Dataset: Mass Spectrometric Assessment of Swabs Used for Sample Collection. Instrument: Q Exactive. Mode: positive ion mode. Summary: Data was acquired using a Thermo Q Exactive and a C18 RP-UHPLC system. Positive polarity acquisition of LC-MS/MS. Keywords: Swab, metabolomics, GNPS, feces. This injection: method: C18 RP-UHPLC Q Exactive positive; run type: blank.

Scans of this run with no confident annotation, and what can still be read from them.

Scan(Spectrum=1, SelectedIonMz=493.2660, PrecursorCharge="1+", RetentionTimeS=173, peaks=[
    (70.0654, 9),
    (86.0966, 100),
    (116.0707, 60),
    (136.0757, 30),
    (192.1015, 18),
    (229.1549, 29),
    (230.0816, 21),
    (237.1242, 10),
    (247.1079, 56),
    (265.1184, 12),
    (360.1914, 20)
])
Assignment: Tentative composition C24H37N4O7+. Estimated probability 0.81.
Peaks: 70.0654: C4H8N+; 86.0966: C5H12N+; 116.0707: C5H10NO2+; 136.0757: C8H10NO+; 192.1015: C11H14NO2+; 229.1549: C11H21N2O3+; 230.0816: C13H12NO3+; 237.1242: C12H17N2O3+; 247.1079: C13H15N2O3+; 265.1184: C13H17N2O4+; 360.1914: C19H26N3O4+ (loss of C5H11NO3)
Structure candidates for C24H36N4O7 [M+H]+, most likely first: CC(C)CC(N)C(=O)NC(Cc1ccc(O)cc1)C(=O)NC(C(=O)N1CCCC1C(=O)O)C(C)O (in silico), p=0.04; CC(C)CC(NC(=O)C(Cc1ccc(O)cc1)NC(=O)C(N)C(C)O)C(=O)N1CCCC1C(=O)O (in silico), p=0.03; CCC(C)C(NC(=O)C(Cc1ccc(O)cc1)NC(=O)C(N)C(C)O)C(=O)N1CCCC1C(=O)O (in silico), p=0.03; something else, p=0.90

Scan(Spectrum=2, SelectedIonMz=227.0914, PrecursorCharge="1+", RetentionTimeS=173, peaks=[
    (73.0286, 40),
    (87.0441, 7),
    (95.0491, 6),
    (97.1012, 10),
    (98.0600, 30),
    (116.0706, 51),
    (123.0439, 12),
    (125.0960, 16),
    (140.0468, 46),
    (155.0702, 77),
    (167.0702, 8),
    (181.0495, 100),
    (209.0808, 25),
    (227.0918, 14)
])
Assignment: Tentatively COc1cc(C(=O)CCO)cc(OC)c1O (C11H14O5, [M+H]+). Class: Organooxygen compounds. Estimated probability 0.70.
Peaks: 73.0286: C3H5O2+ (loss of C8H10O3); 87.0441: C4H7O2+ (loss of C7H8O3); 95.0491: C6H7O+ (loss of C5H8O4); 97.1012: C7H13+ (loss of C4H2O5); 123.0439: C7H7O2+ (loss of C4H8O3); 125.0960: C8H13O+ (loss of C3H2O4); 140.0468: C7H8O3+•; 155.0702: C8H11O3+ (loss of C3H4O2); 167.0702: C9H11O3+ (loss of C2H4O2); 181.0495: C9H9O4+ (loss of C2H6O); 209.0808: C11H13O4+ (loss of H2O); 227.0918: C11H15O5+ (precursor)
Structure candidates for C11H14O5 [M+H]+, most likely first: COc1cc(C(=O)CCO)cc(OC)c1O, p=0.70; something else, p=0.30

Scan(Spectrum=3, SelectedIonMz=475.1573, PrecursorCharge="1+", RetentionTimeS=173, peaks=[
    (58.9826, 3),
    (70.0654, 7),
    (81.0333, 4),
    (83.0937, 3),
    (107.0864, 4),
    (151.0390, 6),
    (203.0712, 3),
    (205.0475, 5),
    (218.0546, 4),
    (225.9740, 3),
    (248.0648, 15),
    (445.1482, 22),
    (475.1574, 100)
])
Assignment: Mass differences fit CH2O to 445.1482. Low-mass fragments fit 81.0333 C5H5O+, 70.0654 C4H8N+. Often a marker: 70.0654 (proline immonium); isomers are possible.
